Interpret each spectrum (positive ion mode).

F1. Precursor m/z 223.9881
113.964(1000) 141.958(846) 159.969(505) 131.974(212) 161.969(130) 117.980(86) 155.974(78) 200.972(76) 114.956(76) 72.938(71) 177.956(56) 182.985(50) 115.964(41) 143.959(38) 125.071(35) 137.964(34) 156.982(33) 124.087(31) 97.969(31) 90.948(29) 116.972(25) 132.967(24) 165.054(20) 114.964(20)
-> Reads as inorganic or metal-containing ion. Retention time: 329 s.

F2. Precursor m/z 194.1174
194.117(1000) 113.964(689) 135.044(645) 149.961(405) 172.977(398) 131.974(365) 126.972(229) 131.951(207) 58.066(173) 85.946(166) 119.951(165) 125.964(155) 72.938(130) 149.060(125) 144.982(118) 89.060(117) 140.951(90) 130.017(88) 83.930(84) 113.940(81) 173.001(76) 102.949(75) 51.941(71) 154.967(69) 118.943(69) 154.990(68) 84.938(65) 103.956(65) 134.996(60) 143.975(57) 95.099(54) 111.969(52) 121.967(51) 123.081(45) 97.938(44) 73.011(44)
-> Ion formula C11H16NO2+; adduct and structure open. A better scan would help confirm this. Much of the strong signal is not assigned to this ion. Retention time: 327 s.

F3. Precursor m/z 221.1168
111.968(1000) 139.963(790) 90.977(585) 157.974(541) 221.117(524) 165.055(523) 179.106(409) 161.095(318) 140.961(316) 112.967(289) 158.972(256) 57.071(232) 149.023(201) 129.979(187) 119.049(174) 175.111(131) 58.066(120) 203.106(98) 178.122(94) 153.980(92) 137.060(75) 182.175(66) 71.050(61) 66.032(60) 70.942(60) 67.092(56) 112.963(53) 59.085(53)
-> Ion formula C13H17O3+; adduct and structure open. A better scan would help confirm this. Much of the strong signal is not assigned to this ion. Retention time: 328 s.

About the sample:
Mass spectrometer: Q Exactive
Run type: blank
Dataset: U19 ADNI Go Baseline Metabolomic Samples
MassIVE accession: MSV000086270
